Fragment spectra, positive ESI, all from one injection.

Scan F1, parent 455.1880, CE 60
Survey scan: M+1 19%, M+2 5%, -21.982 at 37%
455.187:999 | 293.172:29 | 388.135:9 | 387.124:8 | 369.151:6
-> Best ion formula, uncertain: C20H32NaO10+. This scan alone may not settle the call. RT 6.9 min.
Assigned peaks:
  293.172: C15H26NaO4+
  369.151: C16H26NaO8+ (C4H6O2 lost)
  455.187: precursor

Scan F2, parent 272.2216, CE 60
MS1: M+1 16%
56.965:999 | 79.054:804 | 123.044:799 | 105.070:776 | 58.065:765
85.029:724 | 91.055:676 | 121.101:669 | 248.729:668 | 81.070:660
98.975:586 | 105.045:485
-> Best ion formula, uncertain: C15H30NO3+. RT 6.9 min.
Assigned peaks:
  58.065: C3H8N+
  79.054: C6H7+
  81.070: C6H9+
  85.029: C4H5O2+
  91.055: C7H7+
  105.070: C8H9+
  121.101: C9H13+
  123.044: C7H7O2+

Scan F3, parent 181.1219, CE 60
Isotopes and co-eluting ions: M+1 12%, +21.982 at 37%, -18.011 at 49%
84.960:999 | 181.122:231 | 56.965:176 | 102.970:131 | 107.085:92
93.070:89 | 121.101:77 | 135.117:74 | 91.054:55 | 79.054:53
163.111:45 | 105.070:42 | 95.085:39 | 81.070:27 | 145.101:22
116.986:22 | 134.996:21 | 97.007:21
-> [M+H]+ of C11H16O2; best candidate, uncertain: Dihydroactinidiolide, CC1(C)CCCC2(C)OC(=O)C=C12. Much of the strong signal is not assigned to this ion. RT 6.9 min.

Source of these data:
Mass spectrometer: Thermo Q Exactive Orbitrap
This injection: method: positive mode; run type: pooled QC; material: Plant; chromatography: Reversed phase; ACQUITY UPLC BEH C18 (100 x 2.1mm,1.7um)
Data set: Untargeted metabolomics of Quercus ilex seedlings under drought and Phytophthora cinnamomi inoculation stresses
